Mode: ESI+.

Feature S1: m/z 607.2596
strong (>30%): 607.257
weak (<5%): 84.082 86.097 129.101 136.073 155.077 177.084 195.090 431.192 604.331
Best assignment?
Best ion formula, uncertain: C30H38F3N4O4S+. A better scan would help confirm this. Elutes at 3.5 min.
Annotated peaks: 86.097 C5H12N+; 129.101 C6H13N2O+; 177.084 C7H11F2N2O+; 195.090 C5H15N4O2S+; 607.257 C30H38F3N4O4S+ precursor
Chance of each structure for C30H37F3N4O4S [M+H]+: 12% C=CS(=O)(=O)NCC1CCN(C(=O)c2ccc(C(CC3CCCNC3)C(=O)NCc3ccc(C(F)(F)F)cc3)cc2)C1; 88% not listed

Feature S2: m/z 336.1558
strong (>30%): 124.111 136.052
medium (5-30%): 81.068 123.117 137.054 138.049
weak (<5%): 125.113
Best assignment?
Best ion formula, uncertain: C15H27ClNO5+. Elutes at 5.6 min.
Annotated peaks: 123.117 C9H15+; 124.111 C8H14N+; 136.052 C5H11ClNO+
Chance of each structure for C15H26ClNO5 [M+H]+: 15% CC1(C)CC(OC(=O)CCC(=O)O)CC(C)(C)N1OCCCl (in silico); 85% not listed

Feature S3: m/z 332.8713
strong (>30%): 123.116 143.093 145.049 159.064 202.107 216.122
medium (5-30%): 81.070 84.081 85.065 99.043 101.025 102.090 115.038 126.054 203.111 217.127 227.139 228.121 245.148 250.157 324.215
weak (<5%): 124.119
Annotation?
Low-mass fragments fit 123.116 C9H15+, 115.038 C5H7O3+, 85.065 C5H9O+, 84.081 C5H10N+, 81.070 C6H9+. Elutes at 3.4 min.

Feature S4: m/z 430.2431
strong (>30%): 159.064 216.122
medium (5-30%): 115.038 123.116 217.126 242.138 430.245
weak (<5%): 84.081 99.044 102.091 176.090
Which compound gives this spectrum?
[M+H]+ of C21H35NO8, probably COC(=O)CCC(=O)OCCN1C(C)(C)CC(OC(=O)CCC(=O)OC)CC1(C)C. Class: Carboxylic acids and derivatives. Elutes at 3.4 min.
Annotated peaks: 84.081 C5H10N+ tetrahydropyridinium (piperidine type); 99.044 C5H7O2+; 102.091 C5H12NO+; 115.038 C5H7O3+; 123.116 C9H15+; 159.064 C7H11O4+; 176.090 C7H14NO4+; 216.122 C10H18NO4+; 242.138 C12H20NO4+; 430.245 C21H36NO8+ precursor
Chance of each structure for C21H35NO8 [M+H]+: 78% COC(=O)CCC(=O)OCCN1C(C)(C)CC(OC(=O)CCC(=O)OC)CC1(C)C; 22% not listed

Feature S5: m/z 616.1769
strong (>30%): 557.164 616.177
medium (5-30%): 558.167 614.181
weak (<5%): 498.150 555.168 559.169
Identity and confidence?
Ranked ion formulas (unconfirmed): C28H30N3O13+ (score 0.10, explains 85%). Elutes at 5.7 min.

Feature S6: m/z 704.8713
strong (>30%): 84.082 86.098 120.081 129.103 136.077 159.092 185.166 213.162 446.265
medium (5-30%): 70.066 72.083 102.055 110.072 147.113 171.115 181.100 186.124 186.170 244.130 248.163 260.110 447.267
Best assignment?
Low-mass fragments fit 171.115 C13H15+, 102.055 C4H8NO2+. Elutes at 3.9 min.

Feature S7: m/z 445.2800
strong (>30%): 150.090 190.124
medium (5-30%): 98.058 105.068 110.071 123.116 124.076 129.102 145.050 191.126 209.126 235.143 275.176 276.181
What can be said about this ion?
Best ion formula, uncertain: C24H37N4O4+. Another ion of the same compound would help confirm this. Elutes at 3.5 min.
Annotated peaks: 110.071 C5H8N3+; 123.116 C9H15+; 124.076 C7H10NO+; 129.102 C6H13N2O+; 150.090 C9H12NO+; 235.143 C13H19N2O2+; 275.176 C16H23N2O2+

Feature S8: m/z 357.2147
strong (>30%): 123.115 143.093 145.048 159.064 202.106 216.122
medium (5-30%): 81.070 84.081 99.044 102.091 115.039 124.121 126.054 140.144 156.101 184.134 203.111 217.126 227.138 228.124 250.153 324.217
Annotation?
Likely magnesium adduct ion: MgC17H34N2O2Cl+. Elutes at 3.4 min.

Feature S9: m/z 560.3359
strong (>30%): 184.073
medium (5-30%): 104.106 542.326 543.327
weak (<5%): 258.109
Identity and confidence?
Likely formula C28H50NO8P ([M+H]+, ion C28H51NO8P+). Class: Glycerophospholipids. Elutes at 5.4 min.
Annotated peaks: 104.106 C5H14NO+; 184.073 C5H15NO4P+; 258.109 C8H21NO6P+

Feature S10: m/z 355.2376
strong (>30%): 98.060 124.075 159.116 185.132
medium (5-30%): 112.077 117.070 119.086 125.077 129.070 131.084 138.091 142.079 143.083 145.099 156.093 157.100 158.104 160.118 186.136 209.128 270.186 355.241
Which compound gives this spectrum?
Best ion formula, uncertain: C22H31N2O2+. Elutes at 5.1 min.
Annotated peaks: 98.060 C5H8NO+; 117.070 C9H9+; 119.086 C9H11+; 124.075 C7H10NO+; 138.091 C8H12NO+; 157.100 C12H13+; 159.116 C12H15+; 185.132 C14H17+; 209.128 C11H17N2O2+; 355.241 C22H31N2O2+ precursor

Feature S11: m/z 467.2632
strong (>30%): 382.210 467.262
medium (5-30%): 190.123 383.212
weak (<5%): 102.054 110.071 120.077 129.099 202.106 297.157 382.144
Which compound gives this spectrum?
Best ion formula, uncertain: C24H36N4NaO4+. Elutes at 3.3 min.
Annotated peaks: 102.054 C4H8NO2+; 110.071 C5H8N3+; 120.077 C3H10N3O2+; 190.123 C12H16NO+; 202.106 C9H16NO4+; 297.157 C16H22N2NaO2+; 467.262 C24H36N4NaO4+ precursor
Chance of each structure for C24H36N4O4 [M+Na]+: 7% CCCNC(=O)N(C)CC1Oc2ncc(C3=CCCC3)cc2C(=O)N(C(C)CO)CC1C; 4% CC(C)NC(=O)N1CCC(CC(=O)O)C(CCN2CC3CC(C2)c2cccc(=O)n2C3)C1; 89% not listed

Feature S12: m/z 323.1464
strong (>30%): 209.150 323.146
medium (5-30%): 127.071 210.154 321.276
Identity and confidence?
The ion is C15H24NaO6+. A better scan would help confirm this. Elutes at 5.4 min.
Annotated peaks: 209.150 C11H22NaO2+; 323.146 C15H24NaO6+ precursor

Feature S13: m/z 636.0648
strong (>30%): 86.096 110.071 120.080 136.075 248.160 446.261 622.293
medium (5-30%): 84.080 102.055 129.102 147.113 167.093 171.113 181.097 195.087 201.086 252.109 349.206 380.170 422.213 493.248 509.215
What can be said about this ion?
Low-mass fragments fit 120.080 C8H10N+, 110.071 C5H8N3+, 102.055 C4H8NO2+, 86.096 C5H12N+, 84.080 C5H10N+. Elutes at 4.0 min.

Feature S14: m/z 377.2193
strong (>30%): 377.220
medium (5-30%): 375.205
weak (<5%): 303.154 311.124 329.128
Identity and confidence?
Best ion formula, uncertain: C22H30N2NaO2+. A better scan would help confirm this. Elutes at 5.0 min.

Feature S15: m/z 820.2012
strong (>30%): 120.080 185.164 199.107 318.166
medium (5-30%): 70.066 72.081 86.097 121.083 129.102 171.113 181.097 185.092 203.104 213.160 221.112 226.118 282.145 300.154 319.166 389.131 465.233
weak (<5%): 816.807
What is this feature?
Low-mass fragments fit 120.080 C8H10N+, 72.081 C4H10N+, 70.066 C4H8N+. Elutes at 4.0 min.

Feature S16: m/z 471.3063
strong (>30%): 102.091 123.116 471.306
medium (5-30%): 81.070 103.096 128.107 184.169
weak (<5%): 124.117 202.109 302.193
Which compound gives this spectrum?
Likely formula C24H42N2O7 ([M+H]+, ion C24H43N2O7+). Elutes at 4.6 min.
Annotated peaks: 81.070 C6H9+; 102.091 C5H12NO+; 123.116 C9H15+; 128.107 C7H14NO+; 184.169 C11H22NO+; 471.306 C24H43N2O7+ precursor

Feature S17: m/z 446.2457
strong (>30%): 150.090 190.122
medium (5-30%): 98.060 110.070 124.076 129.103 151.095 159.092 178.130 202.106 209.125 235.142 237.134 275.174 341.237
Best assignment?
Low-mass fragments fit 110.070 C5H8N3+, 98.060 C5H8NO+. Elutes at 3.5 min.

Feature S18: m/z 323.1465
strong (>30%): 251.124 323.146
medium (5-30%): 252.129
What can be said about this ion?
Likely formula C15H24O6 ([M+Na]+, ion C15H24NaO6+). Elutes at 5.5 min.
Annotated peaks: 251.124 C12H20NaO4+ (C3H4O2 lost); 323.146 C15H24NaO6+ precursor
Chance of each structure for C15H24O6 [M+Na]+: 14% 2-[2-(2-prop-2-enoyloxypropoxy)propoxy]propyl prop-2-enoate, C=CC(=O)OCC(C)OCC(C)OCC(C)OC(=O)C=C; 4% C=CC(=O)OC(C)COCC(C)OCC(C)OC(=O)C=C; 82% not listed

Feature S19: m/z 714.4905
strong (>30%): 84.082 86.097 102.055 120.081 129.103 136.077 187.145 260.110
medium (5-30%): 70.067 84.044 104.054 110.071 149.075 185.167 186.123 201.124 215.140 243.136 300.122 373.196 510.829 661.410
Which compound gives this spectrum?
Low-mass fragments fit 102.055 C4H8NO2+, 84.044 C4H6NO+. Elutes at 3.9 min.

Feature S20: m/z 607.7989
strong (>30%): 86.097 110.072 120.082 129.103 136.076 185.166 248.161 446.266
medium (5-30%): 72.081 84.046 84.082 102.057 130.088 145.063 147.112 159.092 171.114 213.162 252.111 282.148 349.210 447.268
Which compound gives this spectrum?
Low-mass fragments fit 147.112 C6H15N2O2+, 129.103 C6H13N2O+, 72.081 C4H10N+. Elutes at 3.9 min.

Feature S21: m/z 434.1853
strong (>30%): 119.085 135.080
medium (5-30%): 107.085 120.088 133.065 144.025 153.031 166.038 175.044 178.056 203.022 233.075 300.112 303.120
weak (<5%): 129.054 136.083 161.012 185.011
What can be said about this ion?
Low-mass fragments fit 119.085 C9H11+, 107.085 C8H11+. Elutes at 5.7 min.

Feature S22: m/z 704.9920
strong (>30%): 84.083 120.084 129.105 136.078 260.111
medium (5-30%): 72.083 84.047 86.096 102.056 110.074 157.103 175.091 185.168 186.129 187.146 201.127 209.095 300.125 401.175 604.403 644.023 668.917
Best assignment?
Low-mass fragments fit 86.096 C5H12N+. Elutes at 3.9 min.

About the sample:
Species: Mus musculus
Acquired on: impact
Preparation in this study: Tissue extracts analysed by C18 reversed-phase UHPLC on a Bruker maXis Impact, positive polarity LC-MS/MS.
Material: cervix
Method: C18 RP-UHPLC positive maXis Impact
Tags: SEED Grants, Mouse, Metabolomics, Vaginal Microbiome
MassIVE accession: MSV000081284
